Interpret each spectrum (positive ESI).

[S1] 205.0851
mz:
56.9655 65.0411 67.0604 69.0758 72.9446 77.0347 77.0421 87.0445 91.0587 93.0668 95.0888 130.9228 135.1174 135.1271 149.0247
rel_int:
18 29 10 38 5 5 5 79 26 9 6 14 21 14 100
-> Ion formula probably C12H13O3+. This spectrum alone may not be enough to confirm it. Confidence 0.78. Observed at 1250 s.
Peak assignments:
87.0445 C4H7O2+ loss of C8H6O
149.0247 C8H5O3+ loss of C4H8

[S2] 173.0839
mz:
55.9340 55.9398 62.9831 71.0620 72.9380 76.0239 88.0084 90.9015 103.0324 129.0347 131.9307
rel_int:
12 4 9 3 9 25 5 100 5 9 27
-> Ion formula probably C6H13N4S+. This spectrum alone may not be enough to confirm it. Some main peaks are unassigned, so the spectrum may be mixed. Observed at 1256 s.

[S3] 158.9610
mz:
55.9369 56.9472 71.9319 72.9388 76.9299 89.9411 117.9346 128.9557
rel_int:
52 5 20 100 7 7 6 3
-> Reads as inorganic or metal-containing ion. Confidence 0.80. Observed at 1251 s.

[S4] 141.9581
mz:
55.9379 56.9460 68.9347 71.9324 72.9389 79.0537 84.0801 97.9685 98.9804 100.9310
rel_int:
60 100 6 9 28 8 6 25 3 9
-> Reads as inorganic or metal-containing ion. Confidence 0.80. Observed at 1254 s.

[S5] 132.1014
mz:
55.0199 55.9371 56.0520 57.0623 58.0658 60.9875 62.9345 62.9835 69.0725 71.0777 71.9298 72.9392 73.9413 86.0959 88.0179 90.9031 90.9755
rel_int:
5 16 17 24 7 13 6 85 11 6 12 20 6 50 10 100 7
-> Ion C6H14NO2+, likely [M+H]+ of C6H13NO2; structure open. Some main peaks are unassigned, so the spectrum may be mixed. Observed at 1251 s.

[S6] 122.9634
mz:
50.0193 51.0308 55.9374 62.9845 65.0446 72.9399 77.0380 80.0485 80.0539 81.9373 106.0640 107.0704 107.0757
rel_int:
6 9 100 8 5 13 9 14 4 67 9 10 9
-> Reads as inorganic or metal-containing ion. Confidence 0.80. Observed at 1255 s.

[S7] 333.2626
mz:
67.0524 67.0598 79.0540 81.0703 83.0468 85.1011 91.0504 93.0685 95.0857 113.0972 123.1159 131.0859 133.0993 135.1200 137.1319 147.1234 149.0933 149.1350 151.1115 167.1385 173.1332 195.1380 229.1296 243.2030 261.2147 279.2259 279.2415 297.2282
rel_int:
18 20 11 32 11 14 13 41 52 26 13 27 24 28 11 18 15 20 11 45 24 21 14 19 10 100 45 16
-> Ion C18H37O5+, likely [M+H]+ of C18H36O5; structure open. Observed at 1248 s.

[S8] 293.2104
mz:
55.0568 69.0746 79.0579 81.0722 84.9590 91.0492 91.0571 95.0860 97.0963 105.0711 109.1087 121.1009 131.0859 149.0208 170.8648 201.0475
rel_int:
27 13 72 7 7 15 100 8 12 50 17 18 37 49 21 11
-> Ion formula probably C18H29O3+. Observed at 1255 s.

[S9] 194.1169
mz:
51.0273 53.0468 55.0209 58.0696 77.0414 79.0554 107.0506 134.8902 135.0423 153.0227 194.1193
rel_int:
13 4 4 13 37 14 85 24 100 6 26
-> Ion formula probably C11H16NO2+. This spectrum alone may not be enough to confirm it. Some main peaks are unassigned, so the spectrum may be mixed. Observed at 1250 s.

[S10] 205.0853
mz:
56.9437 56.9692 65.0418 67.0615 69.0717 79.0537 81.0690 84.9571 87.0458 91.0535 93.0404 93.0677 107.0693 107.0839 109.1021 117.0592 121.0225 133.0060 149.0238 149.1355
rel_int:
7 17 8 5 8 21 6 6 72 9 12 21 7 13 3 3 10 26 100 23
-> Ion formula probably C12H13O3+. This spectrum alone may not be enough to confirm it. Some main peaks are unassigned, so the spectrum may be mixed. Observed at 1253 s.

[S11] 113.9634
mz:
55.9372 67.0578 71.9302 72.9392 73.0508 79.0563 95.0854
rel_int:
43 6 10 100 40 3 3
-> Reads as inorganic or metal-containing ion. Confidence 0.80. Observed at 1251 s.

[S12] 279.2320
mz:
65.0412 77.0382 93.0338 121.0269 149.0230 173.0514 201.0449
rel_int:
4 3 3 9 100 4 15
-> Ion formula probably C18H31O2+. This ion alone may not settle the call. Some main peaks are unassigned, so the spectrum may be mixed. Observed at 1256 s.

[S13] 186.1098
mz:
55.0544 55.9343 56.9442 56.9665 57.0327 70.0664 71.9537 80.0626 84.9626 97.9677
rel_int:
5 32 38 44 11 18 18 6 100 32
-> By mass alone: 57.0327 C3H5O+. Observed at 1256 s.

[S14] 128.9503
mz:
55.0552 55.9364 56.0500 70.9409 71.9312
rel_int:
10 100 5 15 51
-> Reads as inorganic or metal-containing ion. Confidence 0.80. Observed at 1250 s.

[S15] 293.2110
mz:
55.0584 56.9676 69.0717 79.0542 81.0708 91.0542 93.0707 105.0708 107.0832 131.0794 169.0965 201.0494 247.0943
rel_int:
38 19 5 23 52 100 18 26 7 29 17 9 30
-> Ion formula probably C18H29O3+. Confidence 0.53. Observed at 1253 s.
Peak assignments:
79.0542 C6H7+
81.0708 C6H9+
91.0542 C7H7+
93.0707 C7H9+
105.0708 C8H9+ loss of C10H20O3

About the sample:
Source given for the study: vinegar
Instrument: Agilent 5977B,  TripleTOF5600
Sample metadata: material: commercial vinegar
Dataset: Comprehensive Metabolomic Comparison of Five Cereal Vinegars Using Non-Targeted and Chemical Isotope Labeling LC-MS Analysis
Tags: GC-MS, LC-MS
Repository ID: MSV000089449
